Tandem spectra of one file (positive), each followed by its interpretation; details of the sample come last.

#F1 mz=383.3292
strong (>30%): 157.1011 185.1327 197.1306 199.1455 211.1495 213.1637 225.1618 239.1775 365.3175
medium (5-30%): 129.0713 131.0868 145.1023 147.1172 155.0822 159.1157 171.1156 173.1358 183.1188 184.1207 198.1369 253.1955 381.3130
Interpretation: Best ion formula, uncertain: C27H43O+. A better scan would help confirm this. Elutes at 8.1 min.

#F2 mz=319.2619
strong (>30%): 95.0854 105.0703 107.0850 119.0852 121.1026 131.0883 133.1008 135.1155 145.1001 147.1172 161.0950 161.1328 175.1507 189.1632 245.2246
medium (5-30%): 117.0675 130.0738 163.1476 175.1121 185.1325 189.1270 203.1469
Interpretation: A weak lead: FA 20:4 methyl ester, C21H34O2, [M+H]+. Elutes at 8.1 min.

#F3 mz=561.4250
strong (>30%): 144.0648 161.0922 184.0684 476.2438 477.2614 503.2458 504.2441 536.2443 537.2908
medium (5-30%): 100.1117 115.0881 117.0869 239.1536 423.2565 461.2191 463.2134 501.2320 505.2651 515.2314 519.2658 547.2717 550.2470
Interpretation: Small ions: 161.0922 C6H13N2O3+, 100.1117 C6H14N+. Elutes at 7.9 min.

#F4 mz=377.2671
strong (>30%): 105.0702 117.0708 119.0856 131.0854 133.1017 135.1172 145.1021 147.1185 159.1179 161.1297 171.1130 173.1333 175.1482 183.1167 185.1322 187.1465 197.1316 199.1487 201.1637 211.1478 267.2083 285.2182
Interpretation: The ion is C23H37O4+. Elutes at 6.6 min.

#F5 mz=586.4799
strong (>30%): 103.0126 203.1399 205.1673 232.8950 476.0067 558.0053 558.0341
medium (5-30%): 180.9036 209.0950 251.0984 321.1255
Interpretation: Best ion formula, uncertain: C35H65NNaO4+. Another ion of the same compound would help confirm this. Elutes at 9.2 min.

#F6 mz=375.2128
strong (>30%): 121.0639 [C8H9O+] 157.1010 [C12H13+] 159.1159 179.1428 [C12H19O+]
medium (5-30%): 95.0859 [C7H11+] 107.0887 123.0808 [C8H11O+] 135.1170 [C10H15+] 137.1336 138.0894 149.1314 183.1118 197.1324 [C15H17+] 211.1427 223.1464 237.1669 251.1727 253.1945 [C19H25+] 303.2301 [C18H32NaO2+] 321.2397 322.2465 335.2589
Interpretation: Best ion formula, uncertain: C20H32NaO5+. A better scan would help confirm this. Elutes at 7.1 min.

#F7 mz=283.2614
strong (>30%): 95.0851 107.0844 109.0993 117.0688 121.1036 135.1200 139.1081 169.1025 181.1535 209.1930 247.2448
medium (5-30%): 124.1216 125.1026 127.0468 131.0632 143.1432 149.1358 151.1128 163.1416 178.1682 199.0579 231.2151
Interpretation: Small ions: 143.1432 C9H19O+, 95.0851 C7H11+. Elutes at 6.5 min.

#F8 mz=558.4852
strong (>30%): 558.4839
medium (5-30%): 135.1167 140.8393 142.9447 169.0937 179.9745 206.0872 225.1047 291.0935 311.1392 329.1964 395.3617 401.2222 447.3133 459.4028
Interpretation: The ion is C34H65NNaO3+. Another ion of the same compound would help confirm this. Elutes at 9.4 min.

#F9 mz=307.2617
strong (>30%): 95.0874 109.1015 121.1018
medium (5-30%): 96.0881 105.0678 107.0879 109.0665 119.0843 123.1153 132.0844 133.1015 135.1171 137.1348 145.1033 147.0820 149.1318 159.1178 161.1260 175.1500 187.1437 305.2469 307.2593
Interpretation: Small ions: 135.1171 C10H15+, 133.1015 C10H13+, 109.1015 C8H13+. Elutes at 7.6 min.

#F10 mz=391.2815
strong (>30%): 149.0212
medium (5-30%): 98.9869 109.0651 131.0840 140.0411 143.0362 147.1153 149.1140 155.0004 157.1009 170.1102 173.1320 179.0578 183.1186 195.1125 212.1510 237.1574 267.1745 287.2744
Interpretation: Small ions: 173.1320 C13H17+, 157.1009 C12H13+, 109.0651 C7H9O+. Elutes at 8.4 min.

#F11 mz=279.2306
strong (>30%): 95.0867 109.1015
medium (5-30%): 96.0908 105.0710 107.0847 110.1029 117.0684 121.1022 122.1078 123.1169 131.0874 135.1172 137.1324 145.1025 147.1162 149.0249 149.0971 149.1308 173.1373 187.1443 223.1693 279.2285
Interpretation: Small ions: 137.1324 C10H17+, 135.1172 C10H15+, 123.1169 C9H15+, 109.1015 C8H13+. Elutes at 7.0 min.

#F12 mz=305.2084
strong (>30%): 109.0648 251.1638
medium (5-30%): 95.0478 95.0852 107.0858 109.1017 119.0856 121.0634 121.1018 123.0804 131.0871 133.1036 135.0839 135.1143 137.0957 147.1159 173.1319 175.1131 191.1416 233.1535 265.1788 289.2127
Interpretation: Small ions: 123.0804 C8H11O+, 121.1018 C9H13+, 109.1017 C8H13+, 109.0648 C7H9O+, 107.0858 C8H11+, 95.0852 C7H11+. Elutes at 6.8 min.

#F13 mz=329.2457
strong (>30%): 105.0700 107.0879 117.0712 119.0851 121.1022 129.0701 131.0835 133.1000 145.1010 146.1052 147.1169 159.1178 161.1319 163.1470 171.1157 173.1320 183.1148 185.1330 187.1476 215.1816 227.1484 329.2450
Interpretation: Small ions: 173.1320 C13H17+, 147.1169 C11H15+, 145.1010 C11H13+, 129.0701 C10H9+, 119.0851 C9H11+, 105.0700 C8H9+. Elutes at 7.3 min.

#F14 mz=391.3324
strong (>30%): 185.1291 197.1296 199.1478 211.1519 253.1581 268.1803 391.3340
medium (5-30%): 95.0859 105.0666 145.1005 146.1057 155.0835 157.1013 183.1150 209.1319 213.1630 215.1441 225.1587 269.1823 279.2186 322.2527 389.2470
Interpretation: Small ions: 157.1013 C12H13+, 95.0859 C7H11+. Elutes at 9.0 min.

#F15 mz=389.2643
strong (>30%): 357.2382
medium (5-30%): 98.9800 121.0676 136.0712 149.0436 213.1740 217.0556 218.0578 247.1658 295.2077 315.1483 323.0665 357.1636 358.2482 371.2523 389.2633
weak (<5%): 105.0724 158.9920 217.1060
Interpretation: Ranked ion formulas (unconfirmed): C19H37N2O6+, score 0.48. Precursor loses CH4O to 357.2382. Elutes at 7.3 min.

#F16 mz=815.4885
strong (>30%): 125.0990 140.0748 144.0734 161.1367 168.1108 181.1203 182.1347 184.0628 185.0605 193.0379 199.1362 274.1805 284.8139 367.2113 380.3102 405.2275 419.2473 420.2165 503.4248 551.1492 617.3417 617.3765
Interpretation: Best ion formula, uncertain: C44H72NaO12+. A better scan would help confirm this. Elutes at 8.7 min.

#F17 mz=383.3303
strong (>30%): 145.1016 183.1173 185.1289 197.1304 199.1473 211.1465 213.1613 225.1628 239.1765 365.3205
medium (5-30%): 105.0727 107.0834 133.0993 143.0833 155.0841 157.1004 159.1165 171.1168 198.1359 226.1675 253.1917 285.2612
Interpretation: Precursor loses H2O to 365.3205. Small ions: 171.1168 C13H15+, 159.1165 C12H15+, 145.1016 C11H13+. Elutes at 7.1 min.

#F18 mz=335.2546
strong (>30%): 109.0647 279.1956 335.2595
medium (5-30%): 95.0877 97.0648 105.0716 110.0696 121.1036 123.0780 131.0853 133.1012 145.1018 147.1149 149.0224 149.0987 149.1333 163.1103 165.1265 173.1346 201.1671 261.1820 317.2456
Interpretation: Small ions: 133.1012 C10H13+, 131.0853 C10H11+, 109.0647 C7H9O+, 97.0648 C6H9O+. Elutes at 6.5 min.

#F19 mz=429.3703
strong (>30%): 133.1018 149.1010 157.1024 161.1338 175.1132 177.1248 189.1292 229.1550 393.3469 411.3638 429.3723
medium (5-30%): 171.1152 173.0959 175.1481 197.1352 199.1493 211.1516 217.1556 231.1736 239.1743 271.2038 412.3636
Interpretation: Small ions: 133.1018 C10H13+. Elutes at 8.6 min.

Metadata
Organism listed for the study: Coral
Mass spectrometer: Q Exactive
Title: Coral Organelles
Repository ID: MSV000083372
